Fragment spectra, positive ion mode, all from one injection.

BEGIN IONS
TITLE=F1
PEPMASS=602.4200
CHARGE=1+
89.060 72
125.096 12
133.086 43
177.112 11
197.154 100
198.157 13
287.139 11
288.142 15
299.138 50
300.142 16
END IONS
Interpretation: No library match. No formula scored well. By mass alone: 89.060 C4H9O2+. Possible markers: 89.060 (polyethylene glycol unit). Retention 3.2 min.

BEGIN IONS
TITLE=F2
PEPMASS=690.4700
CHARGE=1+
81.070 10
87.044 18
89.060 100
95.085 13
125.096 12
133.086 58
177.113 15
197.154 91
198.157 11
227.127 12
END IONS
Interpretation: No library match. Ranked ion formulas (unconfirmed): C36H69NO9P+, score 0.43. By mass alone: 95.085 C7H11+, 89.060 C4H9O2+, 87.044 C4H7O2+, 81.070 C6H9+. Possible markers: 89.060 (polyethylene glycol unit). Retention 3.3 min.

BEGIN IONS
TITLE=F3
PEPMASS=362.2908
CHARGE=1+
67.055 50 C5H7+
71.049 100 C4H7O+
81.070 65 C6H9+
95.086 42 C7H11+
109.101 40 C8H13+
125.096 39 C8H13O+
155.107 35 C9H15O2+
155.143 59 C10H19O+
173.117 66 C9H17O3+
227.164 43
END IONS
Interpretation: Tentatively the lipid FA 19:1;O3 (C19H36O5, [M+NH4]+). (p = 0.64). Retention 3.3 min.

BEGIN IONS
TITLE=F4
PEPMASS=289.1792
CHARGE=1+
69.070 11 C5H9+
81.070 13 C6H9+
83.086 11 C6H11+
95.086 11 C7H11+
109.101 9 C8H13+
119.086 10 C9H11+
163.075 12 C10H11O2+
217.195 11 C16H25+ loss of C2O3
242.175 13
289.179 100 C18H25O3+ (precursor)
END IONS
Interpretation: Tentative composition C18H25O3+. (p = 0.76). Retention 3.4 min.

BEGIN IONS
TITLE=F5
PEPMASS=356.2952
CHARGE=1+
81.070 35 C6H9+
95.086 40 C7H11+
97.065 41 C6H9O+
100.076 41 C5H10NO+
107.086 37 C8H11+
121.101 31 C9H13+
161.133 30 C12H17+
201.164 32 C15H21+
339.268 48 C24H35O+ loss of NH3
356.295 100 C24H38NO+ (precursor)
END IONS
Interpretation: Ion C24H38NO+, likely [M+H-2H2O]+ of C24H41NO3; structure open. (p = 0.79). Retention 3.4 min.
Structure candidates, most likely first: 8% CC(CCC(N)=O)C1CCC2C3C(O)CC4CC(O)CCC4(C)C3CCC12C as [M+H-2H2O]+; 6% CC(CCC(N)=O)C1CCC2C3CC(O)C4CC(O)CCC4(C)C3CCC12C as [M+H-2H2O]+ (in silico); 4% CC(CCC(N)=O)C1CCC2C3=CCC4CC(O)CCC4(C)C3CCC21C as [M+H-H2O]+; 82% not listed

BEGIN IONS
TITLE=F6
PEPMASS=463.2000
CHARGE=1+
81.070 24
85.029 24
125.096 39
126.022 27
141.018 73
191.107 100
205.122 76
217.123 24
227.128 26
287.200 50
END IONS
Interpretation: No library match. Ranked ion formulas (unconfirmed): C22H31N4O5S+, score 0.10. By mass alone: 85.029 C4H5O2+, 81.070 C6H9+. Retention 3.4 min.

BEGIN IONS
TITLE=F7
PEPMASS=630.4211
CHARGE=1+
69.070 19 C5H9+
89.060 39 C4H9O2+
95.086 21 C7H11+
109.101 25 C8H13+
127.112 32 C8H15O+
133.086 29 C6H13O3+
141.018 41 C6H5O4+
365.320 45
383.331 100
384.334 31
END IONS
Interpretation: Ion C33H60NO10+, likely [M+NH4]+ of C33H56O10; structure open. (p = 0.72). Retention 3.4 min.

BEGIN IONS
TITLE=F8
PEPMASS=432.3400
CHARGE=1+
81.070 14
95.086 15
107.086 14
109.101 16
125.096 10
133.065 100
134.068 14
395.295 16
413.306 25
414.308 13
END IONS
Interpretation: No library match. No formula scored well. By mass alone: 109.101 C8H13+, 107.086 C8H11+, 95.086 C7H11+, 81.070 C6H9+. Retention 3.5 min.

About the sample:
Organism: Homo sapiens
MS platform: Q Exactive
Extract: ethanol-water (9:1)
Time: day 5
Material: feces
Method: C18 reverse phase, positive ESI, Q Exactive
